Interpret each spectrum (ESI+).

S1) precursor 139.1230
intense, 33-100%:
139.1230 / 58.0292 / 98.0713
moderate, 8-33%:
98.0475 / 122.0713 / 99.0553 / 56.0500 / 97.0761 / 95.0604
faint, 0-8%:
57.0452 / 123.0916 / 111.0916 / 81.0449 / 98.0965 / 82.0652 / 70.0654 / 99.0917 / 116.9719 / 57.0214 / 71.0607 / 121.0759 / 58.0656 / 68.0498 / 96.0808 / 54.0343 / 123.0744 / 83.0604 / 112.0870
Ion formula probably C8H15N2+. This spectrum alone may not be enough to confirm it. Some main peaks are unassigned, so the spectrum may be mixed. Observed at 473 s.

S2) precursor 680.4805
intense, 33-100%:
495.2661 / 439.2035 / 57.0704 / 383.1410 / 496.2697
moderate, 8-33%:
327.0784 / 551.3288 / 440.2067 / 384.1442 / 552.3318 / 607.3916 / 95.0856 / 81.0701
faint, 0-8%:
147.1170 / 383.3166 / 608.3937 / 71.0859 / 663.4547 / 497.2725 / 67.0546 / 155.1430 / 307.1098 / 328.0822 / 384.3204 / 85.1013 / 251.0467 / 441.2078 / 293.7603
C42H67NO4P+; most likely C42H63O4P as [M+NH4]+. No structure assigned. Likely class: Organic phosphoric acids and derivatives. Observed at 477 s.
Fragment ions: 57.0704: C4H9+; 71.0859: C5H11+; 81.0701: C6H9+; 95.0856: C7H11+; 147.1170: C11H15+; 327.0784: C18H16O4P+; 383.1410: C22H24O4P+; 439.2035: C26H32O4P+; 495.2661: C30H40O4P+; 551.3288: C34H48O4P+; 607.3916: C38H56O4P+ (C4H11N lost); 663.4547: C42H64O4P+ (NH3 lost)
Ranked candidates for C42H63O4P [M+NH4]+: Tris(2,4-di-tert-butylphenyl)phosphate, CC(C)(C)c1ccc(OP(=O)(Oc2ccc(C(C)(C)C)cc2C(C)(C)C)Oc2ccc(C(C)(C)C)cc2C(C)(C)C)c(C(C)(C)C)c1 0.30; tris(3,5-ditert-butylphenyl) phosphate, CC(C)(C)c1cc(OP(=O)(Oc2cc(C(C)(C)C)cc(C(C)(C)C)c2)Oc2cc(C(C)(C)C)cc(C(C)(C)C)c2)cc(C(C)(C)C)c1 0.06; something else 0.64

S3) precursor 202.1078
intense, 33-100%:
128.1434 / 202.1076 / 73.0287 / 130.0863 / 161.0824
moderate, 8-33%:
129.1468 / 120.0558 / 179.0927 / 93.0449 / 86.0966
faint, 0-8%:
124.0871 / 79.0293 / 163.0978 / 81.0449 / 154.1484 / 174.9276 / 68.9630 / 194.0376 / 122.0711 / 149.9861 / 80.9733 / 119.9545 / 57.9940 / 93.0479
Composition C9H16NO4+; not identified further. This scan alone may not settle the call. Observed at 477 s.

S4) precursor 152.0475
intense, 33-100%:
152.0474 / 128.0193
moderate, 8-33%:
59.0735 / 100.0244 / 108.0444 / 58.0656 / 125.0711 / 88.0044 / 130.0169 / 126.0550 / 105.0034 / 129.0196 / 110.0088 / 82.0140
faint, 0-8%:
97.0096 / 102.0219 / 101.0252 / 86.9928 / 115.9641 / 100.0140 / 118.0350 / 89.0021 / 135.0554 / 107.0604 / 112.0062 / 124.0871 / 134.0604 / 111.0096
By mass alone: 58.0656 C3H8N+. No confident formula. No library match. Observed at 494 s.

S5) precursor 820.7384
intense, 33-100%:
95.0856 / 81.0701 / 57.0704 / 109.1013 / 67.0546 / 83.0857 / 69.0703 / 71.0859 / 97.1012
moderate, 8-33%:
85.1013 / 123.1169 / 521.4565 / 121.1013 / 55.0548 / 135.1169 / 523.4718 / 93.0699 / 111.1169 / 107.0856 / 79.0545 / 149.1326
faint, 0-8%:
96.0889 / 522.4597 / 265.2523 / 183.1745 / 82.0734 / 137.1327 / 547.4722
C51H98NO6+; most likely C51H94O6 as [M+NH4]+. No structure assigned. Observed at 482 s.
Fragment ions: 55.0548: C4H7+; 57.0704: C4H9+; 67.0546: C5H7+; 69.0703: C5H9+; 71.0859: C5H11+; 79.0545: C6H7+; 81.0701: C6H9+; 83.0857: C6H11+; 85.1013: C6H13+; 93.0699: C7H9+; 95.0856: C7H11+; 97.1012: C7H13+; 107.0856: C8H11+; 109.1013: C8H13+; 111.1169: C8H15+; 121.1013: C9H13+; 123.1169: C9H15+; 135.1169: C10H15+; 137.1327: C10H17+; 149.1326: C11H17+; 183.1745: C12H23O+; 265.2523: C18H33O+; 521.4565: C33H61O4+; 523.4718: C33H63O4+; 547.4722: C35H63O4+

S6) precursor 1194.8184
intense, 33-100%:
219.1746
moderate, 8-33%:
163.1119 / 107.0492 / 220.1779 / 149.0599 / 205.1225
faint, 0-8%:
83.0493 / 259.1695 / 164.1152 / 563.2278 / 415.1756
[M+NH4]+ of C73H108O12; a weak lead is Antioxidant 1010, CC(C)(C)c1cc(CCC(=O)OCC(COC(=O)CCc2cc(C(C)(C)C)c(O)c(C(C)(C)C)c2)(COC(=O)CCc2cc(C(C)(C)C)c(O)c(C(C)(C)C)c2)COC(=O)CCc2cc(C(C)(C)C)c(O)c(C(C)(C)C)c2)cc(C(C)(C)C)c1O or something close to it. Observed at 487 s.
Fragment ions: 83.0493: C5H7O+; 107.0492: C7H7O+; 149.0599: C9H9O2+; 163.1119: C11H15O+; 205.1225: C13H17O2+; 219.1746: C15H23O+; 259.1695: C17H23O2+
Ranked candidates for C73H108O12 [M+NH4]+: Antioxidant 1010, CC(C)(C)c1cc(CCC(=O)OCC(COC(=O)CCc2cc(C(C)(C)C)c(O)c(C(C)(C)C)c2)(COC(=O)CCc2cc(C(C)(C)C)c(O)c(C(C)(C)C)c2)COC(=O)CCc2cc(C(C)(C)C)c(O)c(C(C)(C)C)c2)cc(C(C)(C)C)c1O 0.46; something else 0.54

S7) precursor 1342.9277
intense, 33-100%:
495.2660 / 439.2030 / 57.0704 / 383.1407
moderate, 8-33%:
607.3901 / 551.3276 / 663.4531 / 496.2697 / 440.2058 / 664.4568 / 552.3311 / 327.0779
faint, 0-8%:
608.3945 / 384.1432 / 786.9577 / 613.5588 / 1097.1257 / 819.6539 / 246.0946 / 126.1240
[2M+NH4]+ of C42H63O4P, probably Tris(2,4-di-tert-butylphenyl)phosphate, CC(C)(C)c1ccc(OP(=O)(Oc2ccc(C(C)(C)C)cc2C(C)(C)C)Oc2ccc(C(C)(C)C)cc2C(C)(C)C)c(C(C)(C)C)c1. Likely class: Organic phosphoric acids and derivatives. This ion alone may not settle the call. Observed at 472 s.
Fragment ions: 57.0704: C4H9+ (piece *C(C)(C)C); 327.0779: C18H16O4P+; 383.1407: C22H24O4P+; 439.2030: C26H32O4P+; 495.2660: C30H40O4P+

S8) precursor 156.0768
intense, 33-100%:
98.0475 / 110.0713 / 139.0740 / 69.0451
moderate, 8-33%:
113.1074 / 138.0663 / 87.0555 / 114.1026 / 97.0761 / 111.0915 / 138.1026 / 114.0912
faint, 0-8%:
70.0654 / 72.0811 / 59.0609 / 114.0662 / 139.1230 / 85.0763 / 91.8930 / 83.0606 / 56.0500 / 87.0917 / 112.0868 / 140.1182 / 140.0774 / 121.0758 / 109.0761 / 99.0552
[M+H]+ of C6H9N3O2, probably histidine, NC(Cc1c[nH]cn1)C(=O)O. Observed at 469 s.
Fragment ions: 56.0500: C3H6N+; 59.0609: C2H7N2+ (C4H3NO2 lost); 69.0451: C3H5N2+ (C3H5NO2 lost); 70.0654: C4H8N+ (C2H2N2O2 lost); 72.0811: C4H10N+ (C2N2O2 lost); 83.0606: C4H7N2+ (piece *Cc1c[nH]cn1); 85.0763: C4H9N2+ (C2HNO2 lost); 87.0555: C3H7N2O+ (C3H3NO lost); 97.0761: C5H9N2+ (CHNO2 lost); 110.0713: C5H8N3+ histidine immonium; 112.0868: C5H10N3+ (CO2 lost); 114.0662: C4H8N3O+ (C2H2O lost); 138.0663: C6H8N3O+ (H2O lost); 139.0740: C6H9N3O+•
Ranked candidates for C6H9N3O2 [M+H]+: histidine, NC(Cc1c[nH]cn1)C(=O)O 0.76; something else 0.24

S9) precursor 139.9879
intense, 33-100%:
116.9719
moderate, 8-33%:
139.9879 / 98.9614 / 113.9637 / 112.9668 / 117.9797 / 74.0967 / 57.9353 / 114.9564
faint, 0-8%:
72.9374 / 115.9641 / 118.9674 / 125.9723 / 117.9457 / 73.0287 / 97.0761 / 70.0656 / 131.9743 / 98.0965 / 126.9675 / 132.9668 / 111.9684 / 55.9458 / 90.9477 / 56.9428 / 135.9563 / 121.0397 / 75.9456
Reads as inorganic or metal-containing ion. Observed at 493 s.

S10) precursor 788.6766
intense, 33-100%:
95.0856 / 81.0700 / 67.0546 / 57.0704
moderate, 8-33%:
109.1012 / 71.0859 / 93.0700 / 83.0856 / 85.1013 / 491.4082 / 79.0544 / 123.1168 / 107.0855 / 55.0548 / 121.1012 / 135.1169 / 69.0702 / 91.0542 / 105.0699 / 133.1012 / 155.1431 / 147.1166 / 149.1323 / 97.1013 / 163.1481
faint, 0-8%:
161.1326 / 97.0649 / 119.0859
C49H90NO6+; most likely C49H86O6 as [M+NH4]+. No structure assigned. Likely class: Glycerolipids. Observed at 467 s.
Fragment ions: 55.0548: C4H7+; 57.0704: C4H9+; 67.0546: C5H7+; 69.0702: C5H9+; 71.0859: C5H11+; 79.0544: C6H7+; 81.0700: C6H9+; 83.0856: C6H11+; 85.1013: C6H13+; 91.0542: C7H7+; 93.0700: C7H9+; 95.0856: C7H11+; 97.0649: C6H9O+; 97.1013: C7H13+; 105.0699: C8H9+; 107.0855: C8H11+; 109.1012: C8H13+; 119.0859: C9H11+; 121.1012: C9H13+; 123.1168: C9H15+; 133.1012: C10H13+; 135.1169: C10H15+; 147.1166: C11H15+; 149.1323: C11H17+; 155.1431: C10H19O+; 161.1326: C12H17+; 163.1481: C12H19+

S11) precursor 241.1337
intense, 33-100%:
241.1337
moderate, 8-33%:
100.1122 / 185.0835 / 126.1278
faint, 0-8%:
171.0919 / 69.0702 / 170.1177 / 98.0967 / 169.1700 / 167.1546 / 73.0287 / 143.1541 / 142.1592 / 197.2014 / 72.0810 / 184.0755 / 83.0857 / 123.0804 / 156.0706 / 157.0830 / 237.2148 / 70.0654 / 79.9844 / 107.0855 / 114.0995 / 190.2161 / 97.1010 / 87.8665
Composition C15H17N2O+; not identified further. Observed at 486 s.

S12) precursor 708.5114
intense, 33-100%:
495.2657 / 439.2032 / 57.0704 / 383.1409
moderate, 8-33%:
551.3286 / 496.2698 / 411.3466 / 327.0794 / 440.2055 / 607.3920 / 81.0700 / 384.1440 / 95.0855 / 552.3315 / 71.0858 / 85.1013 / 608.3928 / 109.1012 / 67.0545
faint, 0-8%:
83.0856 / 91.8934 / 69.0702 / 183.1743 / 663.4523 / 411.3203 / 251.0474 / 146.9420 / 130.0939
By mass alone: 109.1012 C8H13+, 95.0855 C7H11+, 85.1013 C6H13+, 83.0856 C6H11+, 81.0700 C6H9+, 71.0858 C5H11+, 69.0702 C5H9+, 67.0545 C5H7+, 57.0704 C4H9+. No confident formula. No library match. Observed at 471 s.

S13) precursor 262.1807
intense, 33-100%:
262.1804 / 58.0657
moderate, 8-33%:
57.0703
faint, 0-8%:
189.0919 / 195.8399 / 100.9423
Ion formula probably C16H24NO2+. Observed at 484 s.
Fragment ions: 57.0703: C4H9+; 58.0657: C3H8N+; 189.0919: C12H13O2+ (C4H11N lost); 262.1804: C16H24NO2+ (precursor)
Ranked candidates for C16H25NO3 [M+H-H2O]+: Axomadol, COc1cccc(C2(O)CC(O)CCC2CN(C)C)c1 0.30; something else 0.70

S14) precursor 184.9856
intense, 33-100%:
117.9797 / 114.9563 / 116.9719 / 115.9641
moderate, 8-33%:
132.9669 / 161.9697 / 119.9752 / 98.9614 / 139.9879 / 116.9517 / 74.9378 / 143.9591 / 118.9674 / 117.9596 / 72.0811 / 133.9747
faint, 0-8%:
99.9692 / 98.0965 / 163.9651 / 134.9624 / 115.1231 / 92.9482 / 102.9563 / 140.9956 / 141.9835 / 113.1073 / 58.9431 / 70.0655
Reads as inorganic or metal-containing ion. This scan alone may not settle the call. Observed at 493 s.

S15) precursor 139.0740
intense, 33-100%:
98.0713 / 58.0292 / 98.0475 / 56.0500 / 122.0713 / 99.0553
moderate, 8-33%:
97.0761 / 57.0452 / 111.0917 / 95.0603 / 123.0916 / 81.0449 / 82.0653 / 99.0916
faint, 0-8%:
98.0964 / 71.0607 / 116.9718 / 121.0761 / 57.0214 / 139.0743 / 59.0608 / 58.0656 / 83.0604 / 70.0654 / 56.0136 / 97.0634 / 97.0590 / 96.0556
By mass alone: 122.0713 C6H8N3+, 99.0553 C4H7N2O+, 98.0713 C4H8N3+, 97.0761 C5H9N2+, 95.0603 C5H7N2+, 82.0653 C5H8N+, 81.0449 C4H5N2+, 71.0607 C3H7N2+. No confident formula. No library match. Observed at 472 s.

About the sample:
Sample origin: Homo sapiens
Instrument: Q Exactive
Material: human milk
Keywords: Human milk, Breastmilk
Accession: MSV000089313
